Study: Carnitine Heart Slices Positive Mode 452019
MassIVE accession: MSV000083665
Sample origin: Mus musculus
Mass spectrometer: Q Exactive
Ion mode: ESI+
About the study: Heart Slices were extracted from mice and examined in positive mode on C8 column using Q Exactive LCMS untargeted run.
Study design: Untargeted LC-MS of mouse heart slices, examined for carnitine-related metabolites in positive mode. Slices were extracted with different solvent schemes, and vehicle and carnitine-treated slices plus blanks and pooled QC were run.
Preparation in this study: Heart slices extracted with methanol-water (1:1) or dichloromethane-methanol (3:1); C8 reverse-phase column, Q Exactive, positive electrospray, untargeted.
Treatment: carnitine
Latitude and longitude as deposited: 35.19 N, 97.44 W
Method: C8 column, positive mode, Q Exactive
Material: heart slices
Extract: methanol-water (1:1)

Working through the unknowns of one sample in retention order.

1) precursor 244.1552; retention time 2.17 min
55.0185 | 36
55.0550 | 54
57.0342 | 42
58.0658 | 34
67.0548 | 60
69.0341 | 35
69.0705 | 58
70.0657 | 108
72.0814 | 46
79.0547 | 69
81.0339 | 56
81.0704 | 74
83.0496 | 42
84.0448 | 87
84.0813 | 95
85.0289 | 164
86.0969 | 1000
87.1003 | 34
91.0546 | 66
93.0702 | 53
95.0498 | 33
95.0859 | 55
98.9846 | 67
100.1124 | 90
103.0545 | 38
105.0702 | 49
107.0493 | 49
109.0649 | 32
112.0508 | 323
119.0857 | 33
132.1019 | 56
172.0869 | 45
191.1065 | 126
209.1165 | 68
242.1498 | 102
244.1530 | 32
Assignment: Fragments with one fitting formula: 100.1124 C6H14N+, 95.0859 C7H11+, 93.0702 C7H9+, 86.0969 C5H12N+, 85.0289 C4H5O2+, 84.0813 C5H10N+, 84.0448 C4H6NO+, 81.0704 C6H9+, 81.0339 C5H5O+, 79.0547 C6H7+, 70.0657 C4H8N+, 69.0705 C5H9+, 67.0548 C5H7+, 55.0550 C4H7+. Possible markers: 86.0969 (leucine or isoleucine immonium).

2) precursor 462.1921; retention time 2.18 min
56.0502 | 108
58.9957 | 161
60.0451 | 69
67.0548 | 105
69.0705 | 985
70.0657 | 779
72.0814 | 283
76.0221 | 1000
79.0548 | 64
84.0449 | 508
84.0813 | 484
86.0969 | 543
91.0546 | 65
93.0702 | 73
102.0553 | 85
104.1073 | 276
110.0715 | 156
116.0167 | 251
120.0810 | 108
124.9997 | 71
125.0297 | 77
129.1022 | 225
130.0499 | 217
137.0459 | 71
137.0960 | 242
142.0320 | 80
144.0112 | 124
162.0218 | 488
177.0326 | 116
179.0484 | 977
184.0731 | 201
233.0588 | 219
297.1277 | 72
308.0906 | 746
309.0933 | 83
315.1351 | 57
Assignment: Fragments with one fitting formula: 130.0499 C5H8NO3+, 120.0810 C8H10N+, 110.0715 C5H8N3+, 104.1073 C5H14NO+, 102.0553 C4H8NO2+, 93.0702 C7H9+, 91.0546 C7H7+, 86.0969 C5H12N+, 84.0813 C5H10N+, 84.0449 C4H6NO+, 79.0548 C6H7+, 72.0814 C4H10N+, 70.0657 C4H8N+, 69.0705 C5H9+, 67.0548 C5H7+, 60.0451 C2H6NO+, 56.0502 C3H6N+. Possible markers: 110.0715 (histidine immonium), 104.1073 (choline), 84.0813 (lysine or pipecolate immonium).

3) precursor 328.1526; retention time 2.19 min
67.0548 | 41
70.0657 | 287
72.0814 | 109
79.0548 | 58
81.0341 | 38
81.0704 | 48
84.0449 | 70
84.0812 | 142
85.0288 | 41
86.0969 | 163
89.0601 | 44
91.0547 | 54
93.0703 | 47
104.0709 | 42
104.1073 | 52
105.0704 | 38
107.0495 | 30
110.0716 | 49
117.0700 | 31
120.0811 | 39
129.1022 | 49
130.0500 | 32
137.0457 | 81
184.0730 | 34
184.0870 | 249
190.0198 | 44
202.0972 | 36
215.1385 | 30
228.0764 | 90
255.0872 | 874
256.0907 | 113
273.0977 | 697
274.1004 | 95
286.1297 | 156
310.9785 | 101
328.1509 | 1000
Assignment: Fragments with one fitting formula: 110.0716 C5H8N3+, 104.1073 C5H14NO+, 93.0703 C7H9+, 91.0547 C7H7+, 89.0601 C4H9O2+, 86.0969 C5H12N+, 84.0812 C5H10N+, 84.0449 C4H6NO+, 81.0704 C6H9+, 79.0548 C6H7+, 72.0814 C4H10N+, 70.0657 C4H8N+. Possible markers: 84.0812 (lysine or pipecolate immonium), 70.0657 (proline immonium).

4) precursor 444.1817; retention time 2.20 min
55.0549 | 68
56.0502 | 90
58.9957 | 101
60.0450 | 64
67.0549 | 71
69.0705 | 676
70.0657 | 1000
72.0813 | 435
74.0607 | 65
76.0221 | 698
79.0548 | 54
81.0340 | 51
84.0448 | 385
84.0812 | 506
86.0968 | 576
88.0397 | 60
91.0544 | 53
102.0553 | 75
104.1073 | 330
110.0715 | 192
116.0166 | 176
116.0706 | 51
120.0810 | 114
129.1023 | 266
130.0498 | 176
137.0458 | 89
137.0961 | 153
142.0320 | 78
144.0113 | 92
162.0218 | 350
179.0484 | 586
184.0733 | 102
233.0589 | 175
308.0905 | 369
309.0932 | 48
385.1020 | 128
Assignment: C19H30N3O7S+; most likely C19H29N3O7S as [M+H]+. No structure assigned.
Possible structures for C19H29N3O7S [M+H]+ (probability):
  CCCCC=CC=CC(=O)NC(CCC(=O)NC(CS)C(=O)NCC(=O)O)C(=O)O (in silico) (0.20)
  not listed (0.80)
Annotated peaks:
  m/z 55.0549 C4H7+
  m/z 56.0502 C3H6N+
  m/z 58.9957 C2H3S+
  m/z 60.0450 C2H6NO+
  m/z 67.0549 C5H7+
  m/z 69.0705 C5H9+
  m/z 70.0657 C4H8N+
  m/z 72.0813 C4H10N+
  m/z 74.0607 C3H8NO+
  m/z 76.0221 C2H6NS+
  m/z 79.0548 C6H7+
  m/z 81.0340 C5H5O+
  m/z 84.0448 C4H6NO+
  m/z 84.0812 C5H10N+
  m/z 86.0968 C5H12N+
  m/z 88.0397 C3H6NO2+
  m/z 91.0544 C7H7+
  m/z 102.0553 C4H8NO2+
  m/z 104.1073 C5H14NO+
  m/z 110.0715 C5H8N3+
  m/z 116.0166 C4H6NOS+
  m/z 116.0706 C5H10NO2+
  m/z 120.0810 C8H10N+
  m/z 129.1023 C6H13N2O+
  m/z 130.0498 C5H8NO3+
  m/z 137.0961 C9H13O+
  m/z 142.0320 C6H8NOS+
  m/z 144.0113 C5H6NO2S+
  m/z 162.0218 C5H8NO3S+
  m/z 179.0484 C5H11N2O3S+

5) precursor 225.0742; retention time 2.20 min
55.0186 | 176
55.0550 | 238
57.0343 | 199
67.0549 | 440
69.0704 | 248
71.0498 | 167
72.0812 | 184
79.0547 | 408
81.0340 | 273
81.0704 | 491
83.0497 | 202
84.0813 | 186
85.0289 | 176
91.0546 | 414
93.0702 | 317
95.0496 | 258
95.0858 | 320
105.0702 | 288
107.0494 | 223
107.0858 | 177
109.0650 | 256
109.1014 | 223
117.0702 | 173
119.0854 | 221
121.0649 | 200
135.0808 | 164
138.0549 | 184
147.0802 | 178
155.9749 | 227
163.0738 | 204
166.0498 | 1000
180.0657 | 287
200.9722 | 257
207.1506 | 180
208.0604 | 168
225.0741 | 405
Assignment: Fragments with one fitting formula: 135.0808 C9H11O+, 119.0854 C9H11+, 117.0702 C9H9+, 109.0650 C7H9O+, 107.0858 C8H11+, 107.0494 C7H7O+, 105.0702 C8H9+, 95.0858 C7H11+, 95.0496 C6H7O+, 93.0702 C7H9+, 91.0546 C7H7+, 85.0289 C4H5O2+, 83.0497 C5H7O+, 81.0704 C6H9+, 81.0340 C5H5O+, 79.0547 C6H7+, 72.0812 C4H10N+, 71.0498 C4H7O+, 69.0704 C5H9+, 67.0549 C5H7+, 57.0343 C3H5O+, 55.0550 C4H7+, 55.0186 C3H3O+. Possible markers: 91.0546 (benzyl or tropylium).

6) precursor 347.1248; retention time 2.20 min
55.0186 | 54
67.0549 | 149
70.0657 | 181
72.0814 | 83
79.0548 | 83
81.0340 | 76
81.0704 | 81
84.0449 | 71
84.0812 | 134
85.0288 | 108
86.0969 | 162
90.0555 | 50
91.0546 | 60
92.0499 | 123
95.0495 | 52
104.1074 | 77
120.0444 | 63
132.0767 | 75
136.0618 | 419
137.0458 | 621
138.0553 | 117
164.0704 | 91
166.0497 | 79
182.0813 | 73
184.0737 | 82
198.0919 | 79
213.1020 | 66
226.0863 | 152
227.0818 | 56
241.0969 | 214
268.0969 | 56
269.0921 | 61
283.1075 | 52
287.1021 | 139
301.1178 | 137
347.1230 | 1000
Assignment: Fragments with one fitting formula: 138.0553 C7H8NO2+, 104.1074 C5H14NO+, 95.0495 C6H7O+, 92.0499 C6H6N+, 91.0546 C7H7+, 90.0555 C3H8NO2+, 86.0969 C5H12N+, 85.0288 C4H5O2+, 84.0812 C5H10N+, 84.0449 C4H6NO+, 81.0704 C6H9+, 81.0340 C5H5O+, 79.0548 C6H7+, 72.0814 C4H10N+, 70.0657 C4H8N+, 67.0549 C5H7+, 55.0186 C3H3O+. Possible markers: 84.0812 (lysine or pipecolate immonium), 70.0657 (proline immonium).

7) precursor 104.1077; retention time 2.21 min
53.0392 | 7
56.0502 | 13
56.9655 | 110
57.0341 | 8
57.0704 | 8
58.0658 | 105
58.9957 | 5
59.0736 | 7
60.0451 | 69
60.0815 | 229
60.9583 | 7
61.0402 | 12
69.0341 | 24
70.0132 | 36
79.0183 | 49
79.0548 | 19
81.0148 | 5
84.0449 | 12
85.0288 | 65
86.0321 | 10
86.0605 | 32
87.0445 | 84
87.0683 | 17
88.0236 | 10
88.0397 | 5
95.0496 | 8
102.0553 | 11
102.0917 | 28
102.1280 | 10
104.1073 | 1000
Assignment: Ion formula probably C5H14NO+.

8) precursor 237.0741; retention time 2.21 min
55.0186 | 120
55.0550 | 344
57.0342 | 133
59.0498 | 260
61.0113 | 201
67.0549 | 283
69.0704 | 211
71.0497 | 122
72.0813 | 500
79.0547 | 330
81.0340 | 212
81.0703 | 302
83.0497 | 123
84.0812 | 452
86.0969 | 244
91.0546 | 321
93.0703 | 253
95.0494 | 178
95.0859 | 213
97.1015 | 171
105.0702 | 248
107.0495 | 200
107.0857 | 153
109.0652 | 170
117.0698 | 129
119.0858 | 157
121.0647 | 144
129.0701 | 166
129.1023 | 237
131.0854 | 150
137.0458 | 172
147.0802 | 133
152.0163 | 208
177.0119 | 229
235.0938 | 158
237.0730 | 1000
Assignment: Fragments with one fitting formula: 131.0854 C10H11+, 129.0701 C10H9+, 119.0858 C9H11+, 117.0698 C9H9+, 109.0652 C7H9O+, 107.0857 C8H11+, 107.0495 C7H7O+, 105.0702 C8H9+, 97.1015 C7H13+, 95.0859 C7H11+, 95.0494 C6H7O+, 93.0703 C7H9+, 91.0546 C7H7+, 86.0969 C5H12N+, 84.0812 C5H10N+, 83.0497 C5H7O+, 81.0703 C6H9+, 81.0340 C5H5O+, 79.0547 C6H7+, 72.0813 C4H10N+, 71.0497 C4H7O+, 69.0704 C5H9+, 67.0549 C5H7+, 59.0498 C3H7O+, 57.0342 C3H5O+, 55.0550 C4H7+, 55.0186 C3H3O+. Possible markers: 91.0546 (benzyl or tropylium), 86.0969 (leucine or isoleucine immonium), 84.0812 (lysine or pipecolate immonium).

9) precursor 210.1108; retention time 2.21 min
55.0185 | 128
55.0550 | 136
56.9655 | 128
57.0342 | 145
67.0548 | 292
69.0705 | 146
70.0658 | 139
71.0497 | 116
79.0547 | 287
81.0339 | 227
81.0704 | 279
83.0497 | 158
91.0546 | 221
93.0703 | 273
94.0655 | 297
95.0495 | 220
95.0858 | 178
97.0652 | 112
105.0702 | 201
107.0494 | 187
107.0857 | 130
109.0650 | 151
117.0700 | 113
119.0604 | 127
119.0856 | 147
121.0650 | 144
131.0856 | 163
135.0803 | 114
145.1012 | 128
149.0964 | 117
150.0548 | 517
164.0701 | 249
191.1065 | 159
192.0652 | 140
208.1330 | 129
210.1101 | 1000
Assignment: Ion formula probably C9H17NNaO3+. This ion alone may not settle the call.
Annotated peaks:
  m/z 55.0185 C3H3O+ (loss of C6H14NNaO2)
  m/z 55.0550 C4H7+ (loss of C5H10NNaO3)
  m/z 57.0342 C3H5O+ (loss of C6H12NNaO2)
  m/z 67.0548 C5H7+ (loss of C4H10NNaO3)
  m/z 69.0705 C5H9+ (loss of C4H8NNaO3)
  m/z 70.0658 C4H8N+ (loss of C5H9NaO3)
  m/z 71.0497 C4H7O+ (loss of C5H10NNaO2)
  m/z 79.0547 C6H7+ (loss of C3H10NNaO3)
  m/z 81.0339 C5H5O+ (loss of C4H12NNaO2)
  m/z 81.0704 C6H9+ (loss of C3H8NNaO3)
  m/z 83.0497 C5H7O+ (loss of C4H10NNaO2)
  m/z 91.0546 C7H7+ (loss of C2H10NNaO3)
  m/z 93.0703 C7H9+ (loss of C2H8NNaO3)
  m/z 94.0655 C6H8N+ (loss of C3H9NaO3)
  m/z 95.0495 C6H7O+ (loss of C3H10NNaO2)
  m/z 95.0858 C7H11+ (loss of C2H6NNaO3)
  m/z 97.0652 C6H9O+ (loss of C3H8NNaO2)
  m/z 105.0702 C8H9+ (loss of CH8NNaO3)
  m/z 107.0494 C7H7O+ (loss of C2H10NNaO2)
  m/z 107.0857 C8H11+ (loss of CH6NNaO3)
  m/z 109.0650 C7H9O+ (loss of C2H8NNaO2)
  m/z 117.0700 C9H9+ (loss of H8NNaO3)
  m/z 119.0856 C9H11+ (loss of H6NNaO3)
  m/z 121.0650 C8H9O+ (loss of CH8NNaO2)
  m/z 135.0803 C9H11O+ (loss of H6NNaO2)
  m/z 210.1101 C9H17NNaO3+ precursor

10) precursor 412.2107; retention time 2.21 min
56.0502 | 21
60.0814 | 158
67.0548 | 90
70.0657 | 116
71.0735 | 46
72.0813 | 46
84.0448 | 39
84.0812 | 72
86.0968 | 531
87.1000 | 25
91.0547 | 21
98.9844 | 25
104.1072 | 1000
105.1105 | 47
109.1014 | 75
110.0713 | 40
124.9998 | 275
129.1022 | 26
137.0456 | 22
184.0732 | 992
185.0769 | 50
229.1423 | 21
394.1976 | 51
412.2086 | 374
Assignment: Tentatively the lipid LPC 9:1;O (C17H34NO8P, [M+H]+).
Annotated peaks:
  m/z 60.0814 C3H10N+
  m/z 67.0548 C5H7+
  m/z 70.0657 C4H8N+
  m/z 72.0813 C4H10N+
  m/z 84.0812 C5H10N+
  m/z 86.0968 C5H12N+
  m/z 104.1072 C5H14NO+
  m/z 109.1014 C8H13+
  m/z 124.9998 C2H6O4P+
  m/z 412.2086 C17H35NO8P+ precursor

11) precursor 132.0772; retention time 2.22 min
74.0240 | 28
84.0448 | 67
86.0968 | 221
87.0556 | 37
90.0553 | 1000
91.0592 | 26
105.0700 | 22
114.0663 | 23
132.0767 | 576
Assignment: [M+H]+ of C4H9N3O2, probably Creatine, CN(CC(=O)O)C(=N)N. Likely class: Carboxylic acids and derivatives.
Possible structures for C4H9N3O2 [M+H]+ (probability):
  Creatine, CN(CC(=O)O)C(=N)N (0.88)
  not listed (0.12)
Annotated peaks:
  m/z 90.0553 C3H8NO2+ (loss of CH2N2)
  m/z 132.0767 C4H10N3O2+ precursor

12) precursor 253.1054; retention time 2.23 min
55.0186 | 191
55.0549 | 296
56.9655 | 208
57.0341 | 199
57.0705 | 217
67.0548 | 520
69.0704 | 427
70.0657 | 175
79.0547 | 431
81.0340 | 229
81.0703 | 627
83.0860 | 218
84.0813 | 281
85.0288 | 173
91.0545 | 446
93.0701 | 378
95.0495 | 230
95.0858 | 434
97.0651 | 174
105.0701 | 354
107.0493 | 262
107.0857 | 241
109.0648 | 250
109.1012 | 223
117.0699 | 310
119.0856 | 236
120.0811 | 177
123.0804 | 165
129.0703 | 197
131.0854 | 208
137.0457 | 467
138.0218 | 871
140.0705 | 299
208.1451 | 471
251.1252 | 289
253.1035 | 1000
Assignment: Neutral losses: C6H10O4 to 107.0493. Fragments with one fitting formula: 131.0854 C10H11+, 129.0703 C10H9+, 120.0811 C8H10N+, 119.0856 C9H11+, 117.0699 C9H9+, 109.1012 C8H13+, 107.0857 C8H11+, 107.0493 C7H7O+, 105.0701 C8H9+, 97.0651 C6H9O+, 95.0858 C7H11+, 95.0495 C6H7O+, 93.0701 C7H9+, 91.0545 C7H7+, 85.0288 C4H5O2+, 84.0813 C5H10N+, 83.0860 C6H11+, 81.0703 C6H9+, 81.0340 C5H5O+, 79.0547 C6H7+, 70.0657 C4H8N+, 69.0704 C5H9+, 67.0548 C5H7+, 57.0705 C4H9+, 57.0341 C3H5O+, 55.0549 C4H7+, 55.0186 C3H3O+. Possible markers: 120.0811 (phenylalanine immonium), 91.0545 (benzyl or tropylium), 84.0813 (lysine or pipecolate immonium).

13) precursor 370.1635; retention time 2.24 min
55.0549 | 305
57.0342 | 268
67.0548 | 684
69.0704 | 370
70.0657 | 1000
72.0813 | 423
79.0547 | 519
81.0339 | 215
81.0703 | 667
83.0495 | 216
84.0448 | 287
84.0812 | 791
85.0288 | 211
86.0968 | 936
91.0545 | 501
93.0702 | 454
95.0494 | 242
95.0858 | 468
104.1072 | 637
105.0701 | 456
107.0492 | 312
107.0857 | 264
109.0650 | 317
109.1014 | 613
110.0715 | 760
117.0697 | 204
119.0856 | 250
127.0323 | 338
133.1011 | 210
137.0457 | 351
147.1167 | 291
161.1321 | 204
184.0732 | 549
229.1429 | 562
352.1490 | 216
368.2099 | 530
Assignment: Ion formula probably C14H29NO8P+. This scan alone may not settle the call.
Annotated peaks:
  m/z 55.0549 C4H7+
  m/z 57.0342 C3H5O+
  m/z 67.0548 C5H7+
  m/z 69.0704 C5H9+
  m/z 70.0657 C4H8N+
  m/z 72.0813 C4H10N+
  m/z 79.0547 C6H7+
  m/z 81.0339 C5H5O+
  m/z 81.0703 C6H9+
  m/z 83.0495 C5H7O+
  m/z 84.0448 C4H6NO+
  m/z 84.0812 C5H10N+
  m/z 85.0288 C4H5O2+
  m/z 86.0968 C5H12N+
  m/z 91.0545 C7H7+
  m/z 93.0702 C7H9+
  m/z 95.0494 C6H7O+
  m/z 95.0858 C7H11+
  m/z 104.1072 C5H14NO+
  m/z 105.0701 C8H9+
  m/z 107.0492 C7H7O+
  m/z 107.0857 C8H11+
  m/z 109.0650 C7H9O+
  m/z 109.1014 C8H13+
  m/z 117.0697 C9H9+
  m/z 119.0856 C9H11+
  m/z 133.1011 C10H13+
  m/z 137.0457 C4H9O5+
  m/z 147.1167 C11H15+
  m/z 161.1321 C12H17+

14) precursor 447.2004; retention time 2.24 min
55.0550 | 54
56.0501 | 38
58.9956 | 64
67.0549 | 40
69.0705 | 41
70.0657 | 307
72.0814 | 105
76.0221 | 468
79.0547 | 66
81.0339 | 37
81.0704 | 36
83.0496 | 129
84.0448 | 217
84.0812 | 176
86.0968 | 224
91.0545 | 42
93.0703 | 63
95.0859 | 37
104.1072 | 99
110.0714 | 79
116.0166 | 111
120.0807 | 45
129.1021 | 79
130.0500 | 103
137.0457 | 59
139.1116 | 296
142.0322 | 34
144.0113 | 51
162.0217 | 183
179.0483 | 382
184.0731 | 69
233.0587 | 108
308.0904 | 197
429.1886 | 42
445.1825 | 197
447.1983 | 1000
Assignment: Fragments with one fitting formula: 130.0500 C5H8NO3+, 120.0807 C8H10N+, 110.0714 C5H8N3+, 104.1072 C5H14NO+, 95.0859 C7H11+, 93.0703 C7H9+, 91.0545 C7H7+, 86.0968 C5H12N+, 84.0812 C5H10N+, 84.0448 C4H6NO+, 83.0496 C5H7O+, 81.0704 C6H9+, 81.0339 C5H5O+, 79.0547 C6H7+, 72.0814 C4H10N+, 70.0657 C4H8N+, 69.0705 C5H9+, 67.0549 C5H7+, 56.0501 C3H6N+, 55.0550 C4H7+. Possible markers: 110.0714 (histidine immonium), 104.1072 (choline), 84.0812 (lysine or pipecolate immonium).

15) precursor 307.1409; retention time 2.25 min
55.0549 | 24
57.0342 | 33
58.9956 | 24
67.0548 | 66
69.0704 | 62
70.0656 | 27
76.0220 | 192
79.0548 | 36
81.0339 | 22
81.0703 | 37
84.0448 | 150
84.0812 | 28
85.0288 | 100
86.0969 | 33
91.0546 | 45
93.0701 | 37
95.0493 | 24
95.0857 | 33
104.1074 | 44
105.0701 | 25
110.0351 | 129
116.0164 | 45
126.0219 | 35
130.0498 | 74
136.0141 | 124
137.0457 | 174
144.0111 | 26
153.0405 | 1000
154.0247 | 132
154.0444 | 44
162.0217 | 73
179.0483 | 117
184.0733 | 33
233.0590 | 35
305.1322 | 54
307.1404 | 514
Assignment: Fragments with one fitting formula: 130.0498 C5H8NO3+, 110.0351 C4H4N3O+, 85.0288 C4H5O2+, 84.0448 C4H6NO+, 69.0704 C5H9+, 67.0548 C5H7+. Possible markers: 84.0448 (glutamate or glutamine fragment).
